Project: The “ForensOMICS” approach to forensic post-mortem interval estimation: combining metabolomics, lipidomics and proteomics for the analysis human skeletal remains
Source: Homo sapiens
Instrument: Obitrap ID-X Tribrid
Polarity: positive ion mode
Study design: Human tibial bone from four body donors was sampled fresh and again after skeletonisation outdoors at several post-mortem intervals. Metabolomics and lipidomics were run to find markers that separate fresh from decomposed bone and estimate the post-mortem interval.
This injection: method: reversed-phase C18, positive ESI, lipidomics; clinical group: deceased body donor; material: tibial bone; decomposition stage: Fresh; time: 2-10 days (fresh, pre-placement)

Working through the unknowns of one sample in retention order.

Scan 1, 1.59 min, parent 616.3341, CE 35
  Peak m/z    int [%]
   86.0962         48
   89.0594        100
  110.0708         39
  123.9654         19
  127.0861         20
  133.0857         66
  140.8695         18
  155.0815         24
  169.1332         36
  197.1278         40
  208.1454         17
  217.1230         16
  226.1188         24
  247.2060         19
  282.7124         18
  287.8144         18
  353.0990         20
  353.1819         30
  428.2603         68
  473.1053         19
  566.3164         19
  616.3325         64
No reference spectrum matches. Formula: undetermined. Low-mass fragments fit 169.1332 C9H17N2O+, 155.0815 C7H11N2O2+, 133.0857 C6H13O3+, 127.0861 C6H11N2O+, 110.0708 C5H8N3+, 89.0594 C4H9O2+, 86.0962 C5H12N+. Possible markers: 133.0857 (polyethylene glycol unit), 110.0708 (histidine immonium), 89.0594 (polyethylene glycol unit).

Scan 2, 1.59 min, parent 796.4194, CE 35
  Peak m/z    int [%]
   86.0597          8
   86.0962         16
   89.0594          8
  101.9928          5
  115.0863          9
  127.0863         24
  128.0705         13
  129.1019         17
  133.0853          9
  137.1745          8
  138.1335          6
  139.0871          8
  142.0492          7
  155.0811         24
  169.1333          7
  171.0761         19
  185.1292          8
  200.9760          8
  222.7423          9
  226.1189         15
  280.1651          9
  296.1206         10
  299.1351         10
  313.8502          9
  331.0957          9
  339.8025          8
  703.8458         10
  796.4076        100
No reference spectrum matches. Formula: undetermined. Low-mass fragments fit 171.0761 C7H11N2O3+, 169.1333 C9H17N2O+, 155.0811 C7H11N2O2+, 142.0492 C6H8NO3+, 133.0853 C6H13O3+, 129.1019 C6H13N2O+, 128.0705 C6H10NO2+, 127.0863 C6H11N2O+, 115.0863 C5H11N2O+, 89.0594 C4H9O2+, 86.0962 C5H12N+, 86.0597 C4H8NO+. Possible markers: 133.0853 (polyethylene glycol unit), 89.0594 (polyethylene glycol unit), 86.0962 (leucine or isoleucine immonium).

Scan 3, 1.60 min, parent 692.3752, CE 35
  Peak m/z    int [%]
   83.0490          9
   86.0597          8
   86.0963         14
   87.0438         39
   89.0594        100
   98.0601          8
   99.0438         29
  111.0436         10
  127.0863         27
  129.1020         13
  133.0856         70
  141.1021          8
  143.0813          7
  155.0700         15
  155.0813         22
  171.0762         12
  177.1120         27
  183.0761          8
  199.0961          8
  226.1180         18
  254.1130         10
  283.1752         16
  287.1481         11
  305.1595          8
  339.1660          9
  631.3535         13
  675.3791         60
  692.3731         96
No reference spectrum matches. Formula: undetermined. Low-mass fragments fit 171.0762 C7H11N2O3+, 155.0813 C7H11N2O2+, 155.0700 C8H11O3+, 143.0813 C6H11N2O2+, 141.1021 C7H13N2O+, 133.0856 C6H13O3+, 129.1020 C6H13N2O+, 127.0863 C6H11N2O+, 111.0436 C6H7O2+, 99.0438 C5H7O2+, 98.0601 C5H8NO+, 89.0594 C4H9O2+, 87.0438 C4H7O2+, 86.0963 C5H12N+, 86.0597 C4H8NO+, 83.0490 C5H7O+. Possible markers: 133.0856 (polyethylene glycol unit), 89.0594 (polyethylene glycol unit). The spectrum may be mixed.
